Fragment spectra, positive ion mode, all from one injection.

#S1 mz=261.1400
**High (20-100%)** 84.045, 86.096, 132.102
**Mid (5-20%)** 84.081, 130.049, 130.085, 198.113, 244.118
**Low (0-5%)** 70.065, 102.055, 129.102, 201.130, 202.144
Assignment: By mass alone: 132.102 C6H14NO2+, 84.081 C5H10N+, 84.045 C4H6NO+. Possible markers: 84.081 (lysine or pipecolate immonium), 84.045 (glutamate or glutamine fragment). No formula scored well. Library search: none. It comes off at 1.0 min.

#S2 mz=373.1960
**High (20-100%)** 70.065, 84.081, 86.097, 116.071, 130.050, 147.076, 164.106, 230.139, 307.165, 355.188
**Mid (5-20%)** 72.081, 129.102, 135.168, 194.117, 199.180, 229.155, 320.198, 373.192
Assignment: Tentative composition C17H29N2O7+. This scan alone may not settle the call. It comes off at 0.9 min.
Peaks: m/z 70.065 C4H8N+; m/z 72.081 C4H10N+; m/z 84.081 C5H10N+; m/z 86.097 C5H12N+; m/z 116.071 C5H10NO2+; m/z 129.102 C6H13N2O+; m/z 130.050 C5H8NO3+; m/z 147.076 C5H11N2O3+; m/z 164.106 C10H14NO+; m/z 194.117 C11H16NO2+; m/z 199.180 C11H23N2O+; m/z 229.155 C11H21N2O3+; m/z 230.139 C11H20NO4+; m/z 307.165 C16H23N2O4+ loss of CH6O3

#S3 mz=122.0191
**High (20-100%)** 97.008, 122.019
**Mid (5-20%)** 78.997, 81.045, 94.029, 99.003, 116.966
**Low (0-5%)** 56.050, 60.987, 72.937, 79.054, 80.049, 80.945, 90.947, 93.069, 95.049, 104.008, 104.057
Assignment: No formula scored well. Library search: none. It comes off at 1.0 min.

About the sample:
Source: Mus musculus
Mass spectrometer: Q Exactive
Time: necropsy
Treatment: MV
Material: stool
Extract: methanol-water (1:1)
Strain: C57BL/6N
Latitude and longitude as deposited: 42.06 N, 87.67 W
Method: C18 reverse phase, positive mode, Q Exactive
Sleep: ad libitum
Dataset: ONR Primary - Stool
Tags: sleep, GNPS, ONR, Stool, Metabolomics
